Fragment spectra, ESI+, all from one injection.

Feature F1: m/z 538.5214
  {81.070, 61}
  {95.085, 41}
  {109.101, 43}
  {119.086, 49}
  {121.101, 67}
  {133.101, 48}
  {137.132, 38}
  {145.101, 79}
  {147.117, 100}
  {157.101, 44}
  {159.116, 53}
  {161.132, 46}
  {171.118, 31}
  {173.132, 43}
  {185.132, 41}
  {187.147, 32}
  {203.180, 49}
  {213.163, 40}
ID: Tentative formulas, best first: C34H68NO3+ 0.67. If right, neutral C34H67NO3, [M+H]+. Assuming C34H68NO3+: assigned ions: 213.163 C16H21+, 203.180 C15H23+, 187.147 C14H19+, 185.132 C14H17+, 173.132 C13H17+, 161.132 C12H17+, 159.116 C12H15+, 157.101 C12H13+, 147.117 C11H15+, 145.101 C11H13+, 137.132 C10H17+, 133.101 C10H13+, 121.101 C9H13+, 119.086 C9H11+, 109.101 C8H13+, 95.085 C7H11+, 81.070 C6H9+. It comes off at 11.1 min.

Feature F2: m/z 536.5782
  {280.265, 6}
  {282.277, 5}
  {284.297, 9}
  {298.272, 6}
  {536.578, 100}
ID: Composition C36H74NO+; not identified further. This scan alone may not settle the call. It comes off at 11.5 min.

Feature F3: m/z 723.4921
  {95.084, 9}
  {120.966, 9}
  {148.998, 100} C2H7NaO4P+
  {167.007, 10} C2H9NaO5P+
  {263.234, 9}
  {443.257, 8} C23H40O6P+
  {467.255, 12} C23H41NaO6P+
  {575.504, 28}
  {576.510, 18}
  {597.487, 66}
  {598.483, 31}
  {601.521, 24}
  {602.524, 9}
  {623.499, 27}
  {624.503, 14}
  {625.515, 13} C39H70NaO4+
  {721.479, 12}
  {723.494, 89} C39H73NaO8P+ (precursor)
ID: Tentatively CCCCCC=CCC=CCCCCCCCC(=O)OCC(COP(=O)(O)OCC)OC(=O)CCCCCCCCCCCCCCC or a related isomer (C39H73O8P, [M+Na]+). Class: Glycerophospholipids. (p = 0.52). It comes off at 12.1 min.
Ranked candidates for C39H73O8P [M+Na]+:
- 1-palmitoyl-2-linoleoyl-glycero-3-phosphoethanol, CCCCCC=CCC=CCCCCCCCC(=O)OC(COC(=O)CCCCCCCCCCCCCCC)COP(=O)(O)OCC 30%
- CCCCCC=CCC=CCCCCCCCC(=O)OCC(COP(=O)(O)OCC)OC(=O)CCCCCCCCCCCCCCC 20%
- CCCCCC=CCC=CCCCCCCCC(=O)OC(COC(=O)C(C)CCCCCCCCCCCCC)COP(=O)(O)OCC 4%
- not listed 46%

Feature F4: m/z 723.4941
  {120.966, 14}
  {148.998, 100} C2H7NaO4P+
  {167.008, 11} C2H9NaO5P+
  {467.256, 11}
  {575.505, 26}
  {576.524, 7}
  {597.487, 35}
  {598.488, 20}
  {601.517, 22} C37H70NaO4+
  {602.516, 8}
  {603.525, 11}
  {622.487, 12}
  {623.500, 18}
  {624.513, 12}
  {625.525, 12}
  {685.435, 9}
  {721.479, 20}
  {723.495, 77} C39H73NaO8P+ (precursor)
ID: Tentatively the lipid PA 36:2 (C39H73O8P, [M+Na]+). (p = 0.53). It comes off at 12.9 min.

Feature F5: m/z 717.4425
  {120.969, 7}
  {133.102, 5} C10H13+
  {263.235, 6}
  {437.205, 9} C24H38BrO2+
  {461.205, 27} C26H38BrO2+
  {462.208, 10}
  {575.503, 23}
  {576.509, 8}
  {597.485, 6} C39H65O4+
  {599.497, 19}
  {600.505, 5}
  {601.517, 16} C39H69O4+
  {621.485, 13}
  {622.491, 12}
  {623.499, 18} C41H67O4+
  {624.504, 5}
  {717.442, 100} C42H70BrO4+ (precursor)
ID: Ion formula probably C42H70BrO4+. (p = 0.51). It comes off at 12.2 min.

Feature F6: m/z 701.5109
  {95.085, 6} C7H11+
  {109.101, 4} C8H13+
  {123.118, 4}
  {135.117, 3}
  {155.009, 3}
  {183.042, 9} C5H12O5P+
  {239.237, 6} C16H31O+
  {263.237, 7}
  {313.274, 9} C19H37O3+
  {337.276, 7}
  {338.276, 3}
  {575.503, 100}
  {576.507, 41}
  {577.511, 10}
  {600.508, 4}
  {601.518, 22} C39H69O4+
  {602.523, 8}
  {603.534, 8} C39H71O4+
ID: Likely formula C39H73O8P ([M+H]+, ion C39H74O8P+). Class: Glycerophospholipids. (p = 0.97). It comes off at 11.1 min.
Ranked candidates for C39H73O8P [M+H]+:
- 1-palmitoyl-2-linoleoyl-glycero-3-phosphoethanol, CCCCCC=CCC=CCCCCCCCC(=O)OC(COC(=O)CCCCCCCCCCCCCCC)COP(=O)(O)OCC 30%
- CCCCCC=CCC=CCCCCCCCC(=O)OCC(COP(=O)(O)OCC)OC(=O)CCCCCCCCCCCCCCC 13%
- CCCCCC=CCC=CCCCCCCCC(=O)OC(COC(=O)C(C)CCCCCCCCCCCCC)COP(=O)(O)OCC 3%
- not listed 54%

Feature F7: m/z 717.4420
  {120.967, 6}
  {124.938, 6}
  {135.121, 3}
  {142.947, 6}
  {265.252, 4} C18H33O+
  {437.205, 14} C24H38BrO2+
  {438.205, 5}
  {461.205, 34} C26H38BrO2+
  {462.205, 7}
  {575.502, 5}
  {599.503, 8} C39H67O4+
  {600.507, 4} C39H68O4+•
  {601.513, 12}
  {621.481, 14}
  {622.498, 3}
  {623.456, 3}
  {623.499, 11} C41H67O4+
  {717.443, 100} C42H70BrO4+ (precursor)
ID: Ion formula probably C42H70BrO4+. (p = 0.51). It comes off at 13.0 min.

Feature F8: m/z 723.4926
  {148.997, 100} C2H7NaO4P+
  {167.008, 7} C2H9NaO5P+
  {443.259, 6}
  {467.256, 10}
  {468.251, 5}
  {551.507, 5}
  {575.503, 23}
  {576.502, 13}
  {597.485, 59}
  {598.487, 30}
  {601.518, 18} C37H70NaO4+
  {602.520, 6}
  {603.532, 5} C37H72NaO4+
  {623.502, 20}
  {624.499, 8}
  {625.515, 8} C39H70NaO4+
  {721.476, 14}
  {723.494, 82} C39H73NaO8P+ (precursor)
ID: Tentatively CCCCCC=CCC=CCCCCCCCC(=O)OCC(COP(=O)(O)OCC)OC(=O)CCCCCCCCCCCCCCC or a related isomer (C39H73O8P, [M+Na]+). Class: Glycerophospholipids. (p = 0.52). It comes off at 11.5 min.
Ranked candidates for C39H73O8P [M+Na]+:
- 1-palmitoyl-2-linoleoyl-glycero-3-phosphoethanol, CCCCCC=CCC=CCCCCCCCC(=O)OC(COC(=O)CCCCCCCCCCCCCCC)COP(=O)(O)OCC 30%
- CCCCCC=CCC=CCCCCCCCC(=O)OCC(COP(=O)(O)OCC)OC(=O)CCCCCCCCCCCCCCC 20%
- CCCCCC=CCC=CCCCCCCCC(=O)OC(COC(=O)C(C)CCCCCCCCCCCCC)COP(=O)(O)OCC 4%
- not listed 46%

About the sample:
MS platform: maXis
Method: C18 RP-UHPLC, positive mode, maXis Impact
Run type: blank
Study: GFOP - Food - Plate8 normalLQ
